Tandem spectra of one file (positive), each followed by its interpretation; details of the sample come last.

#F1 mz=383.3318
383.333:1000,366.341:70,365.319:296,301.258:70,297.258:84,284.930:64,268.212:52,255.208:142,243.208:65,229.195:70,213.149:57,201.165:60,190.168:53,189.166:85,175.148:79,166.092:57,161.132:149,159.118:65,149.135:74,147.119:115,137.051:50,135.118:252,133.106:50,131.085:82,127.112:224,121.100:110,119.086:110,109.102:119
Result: Tentatively CC(C)C(=O)CCC(C)C1CCC2C3=CC=C4CCCCC4(C)C3CCC21C (C27H42O, [M+H]+). Eluted at 5.3 min.

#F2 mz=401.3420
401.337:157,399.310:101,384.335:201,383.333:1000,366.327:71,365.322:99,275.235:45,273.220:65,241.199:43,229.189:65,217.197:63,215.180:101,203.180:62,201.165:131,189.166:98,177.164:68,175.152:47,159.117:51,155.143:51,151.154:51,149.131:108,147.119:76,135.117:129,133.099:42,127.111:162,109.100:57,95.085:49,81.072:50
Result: [M+H]+ of C27H44O2; a weak lead is 24-oxocholesterol (LMST01010133), CC(C)C(=O)CCC(C)C1CCC2C3CC=C4CC(O)CCC4(C)C3CCC12C or something close to it. Eluted at 5.3 min.
Peak assignments: 95.085 = C7H11+; 127.111 = C8H15O+; 135.117 = C10H15+; 155.143 = C10H19O+; 159.117 = C12H15+; 177.164 = C13H21+; 201.165 = C15H21+; 203.180 = C15H23+; 215.180 = C16H23+; 217.197 = C16H25+; 273.220 = C19H29O+; 365.322 = C27H41+ (loss of 2 H2O); 383.333 = C27H43O+ (loss of H2O); 401.337 = C27H45O2+ (precursor)
Candidates for C27H44O2 [M+H]+, with the chance of each: 24-oxocholesterol (LMST01010133), CC(C)C(=O)CCC(C)C1CCC2C3CC=C4CC(O)CCC4(C)C3CCC12C (0.26); something else (0.74)

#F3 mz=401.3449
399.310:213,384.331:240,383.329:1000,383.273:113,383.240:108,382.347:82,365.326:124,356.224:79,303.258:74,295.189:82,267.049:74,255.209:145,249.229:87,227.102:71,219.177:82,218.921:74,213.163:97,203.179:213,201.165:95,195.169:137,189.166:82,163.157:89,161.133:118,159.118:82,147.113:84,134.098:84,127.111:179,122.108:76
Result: Ion formula C27H45O2+; adduct and structure open. This scan alone may not settle the call. Eluted at 5.3 min.
Peak assignments: 161.133 = C12H17+; 201.165 = C15H21+; 203.179 = C15H23+; 213.163 = C16H21+; 383.329 = C27H43O+ (loss of H2O)
Candidates, with the chance of each: alfacalcidol, C=C1C(=CC=C2CCCC3(C)C2CCC3C(C)CCCC(C)C)CC(O)CC1O as [M+H]+ (0.30); 24S,25-dihydroxycholesterol, CC(CCC(O)C(C)(C)O)C1CCC2C3CC=C4CC(O)CCC4(C)C3CCC12C as [M+H-H2O]+ (0.10); 3beta-hydroxy-5-cholesten-26-al, CC(C=O)CCCC(C)C1CCC2C3CC=C4CC(O)CCC4(C)C3CCC12C as [M+H]+ (0.09); 25-epoxycholesterol, CC(CCC1OC1(C)C)C1CCC2C3CC=C4CC(O)CCC4(C)C3CCC12C as [M+H]+ (0.07); something else (0.44)

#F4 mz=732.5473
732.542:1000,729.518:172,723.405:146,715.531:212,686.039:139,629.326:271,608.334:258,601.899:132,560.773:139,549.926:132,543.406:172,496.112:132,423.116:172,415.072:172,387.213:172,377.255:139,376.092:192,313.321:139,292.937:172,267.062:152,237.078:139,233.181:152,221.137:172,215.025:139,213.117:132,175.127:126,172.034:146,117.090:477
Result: Ion formula probably C36H78NO13+. This scan alone may not settle the call. Eluted at 5.4 min.

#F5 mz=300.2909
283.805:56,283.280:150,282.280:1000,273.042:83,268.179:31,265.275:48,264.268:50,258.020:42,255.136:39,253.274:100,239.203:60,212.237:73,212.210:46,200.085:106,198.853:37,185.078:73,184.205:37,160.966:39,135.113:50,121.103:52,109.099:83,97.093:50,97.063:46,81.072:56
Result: Ion C18H38NO2+, likely [M+H]+ of C18H37NO2; structure open. Eluted at 5.4 min.
Peak assignments: 212.237 = C14H30N+ (loss of C4H8O2); 264.268 = C18H34N+ (loss of 2 H2O); 282.280 = C18H36NO+ (loss of H2O)

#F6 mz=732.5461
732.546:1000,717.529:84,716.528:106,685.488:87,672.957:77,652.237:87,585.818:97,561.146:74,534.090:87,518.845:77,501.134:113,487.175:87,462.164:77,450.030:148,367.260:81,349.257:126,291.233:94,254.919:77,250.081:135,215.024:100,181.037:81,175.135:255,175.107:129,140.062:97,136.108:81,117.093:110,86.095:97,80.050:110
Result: Ion formula probably C36H78NO13+. This scan alone may not settle the call. Eluted at 5.4 min.

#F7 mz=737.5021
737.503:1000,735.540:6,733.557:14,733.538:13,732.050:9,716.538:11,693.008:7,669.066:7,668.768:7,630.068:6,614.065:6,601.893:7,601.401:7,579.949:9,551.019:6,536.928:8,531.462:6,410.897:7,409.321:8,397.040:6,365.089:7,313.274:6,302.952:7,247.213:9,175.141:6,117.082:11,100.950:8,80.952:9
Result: Ion formula probably C36H74NaO13+. Another ion of the same compound would help confirm this. Eluted at 5.4 min.

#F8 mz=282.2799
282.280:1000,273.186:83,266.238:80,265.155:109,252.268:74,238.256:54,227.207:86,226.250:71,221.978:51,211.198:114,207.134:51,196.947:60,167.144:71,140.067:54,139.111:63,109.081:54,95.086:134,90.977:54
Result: Ion C18H36NO+, likely [M+H]+ of C18H35NO; structure open. Eluted at 5.4 min.

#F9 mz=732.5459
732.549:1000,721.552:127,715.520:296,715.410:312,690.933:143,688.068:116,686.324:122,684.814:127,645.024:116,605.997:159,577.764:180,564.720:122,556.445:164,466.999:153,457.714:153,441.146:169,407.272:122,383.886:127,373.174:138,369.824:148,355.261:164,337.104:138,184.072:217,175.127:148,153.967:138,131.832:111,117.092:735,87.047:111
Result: Ion formula probably C36H78NO13+. This scan alone may not settle the call. Eluted at 5.4 min.

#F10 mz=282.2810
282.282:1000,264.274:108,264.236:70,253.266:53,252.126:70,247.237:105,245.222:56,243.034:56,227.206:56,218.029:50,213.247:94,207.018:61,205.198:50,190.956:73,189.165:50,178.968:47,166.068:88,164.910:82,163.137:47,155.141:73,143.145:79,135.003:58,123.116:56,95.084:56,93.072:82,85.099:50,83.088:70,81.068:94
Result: Ion formula C18H36NO+; adduct and structure open. This scan alone may not settle the call. Eluted at 5.4 min.

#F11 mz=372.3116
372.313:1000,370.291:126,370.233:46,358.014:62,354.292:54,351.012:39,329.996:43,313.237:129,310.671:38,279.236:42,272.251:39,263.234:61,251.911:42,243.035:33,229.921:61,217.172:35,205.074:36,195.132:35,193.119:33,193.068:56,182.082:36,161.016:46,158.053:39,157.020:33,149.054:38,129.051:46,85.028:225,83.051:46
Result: Ion formula probably C21H42NO4+. Eluted at 5.6 min.

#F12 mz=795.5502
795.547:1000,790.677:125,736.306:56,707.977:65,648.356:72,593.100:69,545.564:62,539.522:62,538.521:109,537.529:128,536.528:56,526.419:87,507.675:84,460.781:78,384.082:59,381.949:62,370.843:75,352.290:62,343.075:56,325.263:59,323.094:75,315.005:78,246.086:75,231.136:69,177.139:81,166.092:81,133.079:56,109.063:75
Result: Ion formula probably C39H80NaO14+. Another ion of the same compound would help confirm this. Eluted at 5.6 min.

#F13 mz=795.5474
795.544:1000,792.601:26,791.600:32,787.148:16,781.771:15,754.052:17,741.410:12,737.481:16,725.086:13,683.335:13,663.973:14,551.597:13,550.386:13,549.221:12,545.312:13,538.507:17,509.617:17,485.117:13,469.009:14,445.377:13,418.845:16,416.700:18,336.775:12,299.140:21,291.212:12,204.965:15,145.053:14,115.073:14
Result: Ion formula probably C39H80NaO14+. Another ion of the same compound would help confirm this. Eluted at 5.7 min.

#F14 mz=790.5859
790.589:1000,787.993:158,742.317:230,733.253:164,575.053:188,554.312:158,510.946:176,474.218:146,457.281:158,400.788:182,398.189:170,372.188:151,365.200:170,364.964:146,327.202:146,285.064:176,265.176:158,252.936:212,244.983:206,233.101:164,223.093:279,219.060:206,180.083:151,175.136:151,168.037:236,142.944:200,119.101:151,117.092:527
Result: Ion formula probably C39H84NO14+. Another ion of the same compound would help confirm this. Much of the strong signal is not assigned to this ion. Eluted at 5.7 min.

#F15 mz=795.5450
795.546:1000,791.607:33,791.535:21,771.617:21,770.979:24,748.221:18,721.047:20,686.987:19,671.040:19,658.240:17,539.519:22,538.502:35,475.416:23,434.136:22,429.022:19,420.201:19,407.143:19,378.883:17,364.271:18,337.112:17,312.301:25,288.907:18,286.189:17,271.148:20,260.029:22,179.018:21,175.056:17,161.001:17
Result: Ion formula probably C39H80NaO14+. Another ion of the same compound would help confirm this. Eluted at 5.7 min.

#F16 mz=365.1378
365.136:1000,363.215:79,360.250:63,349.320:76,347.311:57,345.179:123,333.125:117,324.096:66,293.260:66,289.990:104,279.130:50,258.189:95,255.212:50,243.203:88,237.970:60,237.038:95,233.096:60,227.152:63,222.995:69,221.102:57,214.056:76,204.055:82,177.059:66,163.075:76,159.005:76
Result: Ion formula probably C20H22NaO5+. Another ion of the same compound would help confirm this. Eluted at 5.8 min.

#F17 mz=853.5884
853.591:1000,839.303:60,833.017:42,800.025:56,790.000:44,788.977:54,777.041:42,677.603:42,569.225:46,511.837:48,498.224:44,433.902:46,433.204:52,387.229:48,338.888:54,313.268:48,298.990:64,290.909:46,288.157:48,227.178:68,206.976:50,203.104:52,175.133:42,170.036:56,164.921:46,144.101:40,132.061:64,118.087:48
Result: Ion formula probably C42H86NaO15+. Another ion of the same compound would help confirm this. Eluted at 5.9 min.

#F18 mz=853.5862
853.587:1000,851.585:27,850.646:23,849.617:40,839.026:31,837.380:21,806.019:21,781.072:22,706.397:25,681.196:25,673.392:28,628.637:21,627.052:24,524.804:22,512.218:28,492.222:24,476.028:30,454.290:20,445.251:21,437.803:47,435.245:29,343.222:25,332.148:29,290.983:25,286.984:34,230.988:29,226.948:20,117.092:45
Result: Ion formula C42H86NaO15+; adduct and structure open. Another ion of the same compound would help confirm this. Eluted at 5.9 min.

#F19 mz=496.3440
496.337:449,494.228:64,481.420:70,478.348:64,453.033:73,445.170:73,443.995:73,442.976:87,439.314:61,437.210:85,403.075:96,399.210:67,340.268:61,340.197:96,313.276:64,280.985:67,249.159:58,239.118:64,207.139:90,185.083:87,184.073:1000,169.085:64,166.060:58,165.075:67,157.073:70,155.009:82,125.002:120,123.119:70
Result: Ion formula C24H51NO7P+; adduct and structure open. This scan alone may not settle the call. Eluted at 5.9 min.
Peak assignments: 184.073 = C5H15NO4P+; 207.139 = C13H19O2+; 496.337 = C24H51NO7P+ (precursor)

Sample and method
Organism: Homo sapiens
Mass spectrometer: impact
Preparation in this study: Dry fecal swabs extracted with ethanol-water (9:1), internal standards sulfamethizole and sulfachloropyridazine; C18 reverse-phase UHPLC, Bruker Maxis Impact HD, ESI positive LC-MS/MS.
This injection: material: feces; clinical group: healthy; time: day 18; extract: ethanol-water (9:1); method: C18 reverse phase, ESI positive, Maxis Impact HD
Data set: Malawi Legume Study
